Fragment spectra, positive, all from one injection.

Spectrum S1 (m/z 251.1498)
vs (60-100%):
251.149 [C12H19N4O2+ (precursor)]
s (25-60%):
110.071 [C5H8N3+]
m (5-25%):
120.082 / 133.101 [C10H13+] / 138.056 [C7H8NO2+] / 178.128 / 194.122 / 223.149
w (0-5%):
167.033
ID: C12H19N4O2+; most likely C12H18N4O2 as [M+H]+. No structure assigned. Class: Carboxylic acids and derivatives. This scan alone may not settle the call. (p = 0.85). RT 8.6 min.
Possible structures (probability): Histidinyl-Isoleucine, CCC(C)C(NC(=O)C(N)Cc1c[nH]cn1)C(=O)O as [M+H-H2O]+ (6%) | Cyclo(histidyl-leucyl), CC(C)CC1NC(=O)C(Cc2cnc[nH]2)NC1=O as [M+H]+ (5%) | not listed (89%)

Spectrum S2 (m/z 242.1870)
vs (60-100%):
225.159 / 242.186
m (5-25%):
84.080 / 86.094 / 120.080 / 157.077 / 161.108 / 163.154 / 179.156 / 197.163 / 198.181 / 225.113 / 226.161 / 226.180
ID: Composition C12H24N3O2+; not identified further. This scan alone may not settle the call. RT 8.6 min.

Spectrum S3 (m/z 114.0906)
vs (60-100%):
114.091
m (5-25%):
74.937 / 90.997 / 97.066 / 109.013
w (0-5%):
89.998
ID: Tentative composition C6H12NO+. This scan alone may not settle the call. RT 8.7 min.

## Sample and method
Sample origin: Escherichia coli
Mass spectrometer: maXis 4G
Medium: tryptic soy broth
Extract: solid-phase extraction, methanol eluate
Material: culture supernatant
Study: AMG Bloom Attack
Keywords: bacteria, cultures, bloom
MassIVE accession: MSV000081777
